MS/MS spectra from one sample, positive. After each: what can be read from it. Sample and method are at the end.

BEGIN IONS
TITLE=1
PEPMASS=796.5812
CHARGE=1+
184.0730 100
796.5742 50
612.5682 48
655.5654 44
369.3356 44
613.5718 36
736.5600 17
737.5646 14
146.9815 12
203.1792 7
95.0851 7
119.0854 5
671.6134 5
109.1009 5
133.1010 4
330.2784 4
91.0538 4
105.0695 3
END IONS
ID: Neutral losses: C2H4O2 to 736.5600, C2H8NO4P to 655.5654. By mass alone: 119.0854 C9H11+, 95.0851 C7H11+. tR 22.4 min.

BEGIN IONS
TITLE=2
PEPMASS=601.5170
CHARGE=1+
601.5176 100 C39H69O4+ (precursor)
95.0851 32 C7H11+
109.1008 25 C8H13+
121.1010 18 C9H13+
545.4927 17 C36H65O3+ loss of C3H4O
135.1166 17 C10H15+
263.2368 16 C18H31O+
123.1166 14 C9H15+
527.4821 12 C36H63O2+ loss of C3H6O2
149.1323 10 C11H17+
97.1008 10 C7H13+
265.2519 9 C18H33O+
137.1322 8 C10H17+
107.0852 7 C8H11+
93.0694 6 C7H9+
163.1479 6 C12H19+
245.2259 5 C18H29+
151.1478 5 C11H19+
END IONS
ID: Best ion formula, uncertain: C39H69O4+. tR 22.4 min.

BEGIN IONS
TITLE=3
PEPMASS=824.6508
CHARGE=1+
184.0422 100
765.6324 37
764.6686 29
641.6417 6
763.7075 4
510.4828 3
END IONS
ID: Best ion formula, uncertain: C48H91NO7P+. This scan alone may not settle the call. tR 22.5 min.

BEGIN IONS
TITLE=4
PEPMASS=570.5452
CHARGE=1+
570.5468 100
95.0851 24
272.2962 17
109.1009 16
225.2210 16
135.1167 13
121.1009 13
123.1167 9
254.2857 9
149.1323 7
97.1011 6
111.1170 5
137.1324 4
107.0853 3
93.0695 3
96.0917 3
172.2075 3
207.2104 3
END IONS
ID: By mass alone: 149.1323 C11H17+, 137.1324 C10H17+, 135.1167 C10H15+, 123.1167 C9H15+, 121.1009 C9H13+, 111.1170 C8H15+, 109.1009 C8H13+, 107.0853 C8H11+, 97.1011 C7H13+, 95.0851 C7H11+, 93.0695 C7H9+. tR 22.5 min.

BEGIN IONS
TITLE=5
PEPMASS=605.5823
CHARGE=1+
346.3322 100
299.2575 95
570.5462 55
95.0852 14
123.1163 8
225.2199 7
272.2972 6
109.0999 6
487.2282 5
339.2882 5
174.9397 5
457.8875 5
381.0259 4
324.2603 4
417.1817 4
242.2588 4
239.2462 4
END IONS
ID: Neutral losses: H2O + NH3 to 570.5462. By mass alone: 123.1163 C9H15+, 95.0852 C7H11+. tR 22.6 min.

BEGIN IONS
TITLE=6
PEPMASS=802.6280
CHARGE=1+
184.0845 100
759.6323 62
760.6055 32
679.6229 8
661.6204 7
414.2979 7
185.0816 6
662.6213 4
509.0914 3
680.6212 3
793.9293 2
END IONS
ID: Best ion formula, uncertain: C45H89NO8P+. tR 22.6 min.

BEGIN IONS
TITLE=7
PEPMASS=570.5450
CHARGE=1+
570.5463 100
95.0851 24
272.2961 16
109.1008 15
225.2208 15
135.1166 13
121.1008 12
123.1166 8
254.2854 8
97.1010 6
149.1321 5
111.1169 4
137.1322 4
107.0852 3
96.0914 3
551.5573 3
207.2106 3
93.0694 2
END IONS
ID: By mass alone: 149.1321 C11H17+, 137.1322 C10H17+, 135.1166 C10H15+, 123.1166 C9H15+, 121.1008 C9H13+, 111.1169 C8H15+, 109.1008 C8H13+, 107.0852 C8H11+, 97.1010 C7H13+, 95.0851 C7H11+, 93.0694 C7H9+. tR 22.7 min.

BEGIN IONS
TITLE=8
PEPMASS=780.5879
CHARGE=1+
392.2838 100
389.3205 39 C29H41+
762.6531 14
639.5986 4
392.9263 3
294.3197 3
END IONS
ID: Best ion formula, uncertain: C45H83NO7P+. tR 22.8 min.

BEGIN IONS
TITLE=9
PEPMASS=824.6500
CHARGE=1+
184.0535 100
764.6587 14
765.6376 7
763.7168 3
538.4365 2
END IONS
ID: Best ion formula, uncertain: C48H91NO7P+. This scan alone may not settle the call. tR 22.9 min.

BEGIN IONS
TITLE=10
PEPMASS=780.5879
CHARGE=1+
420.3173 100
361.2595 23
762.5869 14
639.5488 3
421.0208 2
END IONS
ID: Best ion formula, uncertain: C45H83NO7P+. This scan alone may not settle the call. tR 22.9 min.

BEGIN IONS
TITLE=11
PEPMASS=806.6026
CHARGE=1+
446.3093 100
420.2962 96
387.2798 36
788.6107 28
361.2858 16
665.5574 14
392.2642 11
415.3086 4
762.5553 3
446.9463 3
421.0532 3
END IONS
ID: Ion formula C47H85NO7P+; adduct and structure open. This scan alone may not settle the call. tR 23.0 min.

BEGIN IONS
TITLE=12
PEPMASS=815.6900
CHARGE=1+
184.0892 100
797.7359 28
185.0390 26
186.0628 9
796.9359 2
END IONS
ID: A weak lead: SM 42:2;O2, C47H93N2O6P, [M+H]+. What was isolated is the M+2 isotope of that ion. tR 23.3 min.

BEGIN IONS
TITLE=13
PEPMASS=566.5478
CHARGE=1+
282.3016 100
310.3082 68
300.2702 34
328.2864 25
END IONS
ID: Best ion formula, uncertain: C36H72NO3+. This scan alone may not settle the call. tR 23.4 min.

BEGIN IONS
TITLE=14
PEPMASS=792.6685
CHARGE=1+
612.6046 100 C42H78NO+
264.2516 48
630.6060 27 C46H78+•
614.5992 15 C42H78O2+•
667.6513 4
600.5964 4
END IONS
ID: Probably HexCer 42:2;O2, C48H91NO8, as [M+H-H2O]+. tR 23.4 min.

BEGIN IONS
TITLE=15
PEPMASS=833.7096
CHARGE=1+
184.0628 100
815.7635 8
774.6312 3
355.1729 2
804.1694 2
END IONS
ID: Best ion formula, uncertain: C47H98N2O7P+. This scan alone may not settle the call. tR 23.6 min.

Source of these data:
Sample origin: Homo sapiens
Acquired on: LTQ Velos ETD
Preparation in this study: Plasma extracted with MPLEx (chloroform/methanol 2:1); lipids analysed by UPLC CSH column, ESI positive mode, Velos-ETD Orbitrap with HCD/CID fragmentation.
Method: LC-MS/MS lipidomics, positive mode
Material: blood plasma
Clinical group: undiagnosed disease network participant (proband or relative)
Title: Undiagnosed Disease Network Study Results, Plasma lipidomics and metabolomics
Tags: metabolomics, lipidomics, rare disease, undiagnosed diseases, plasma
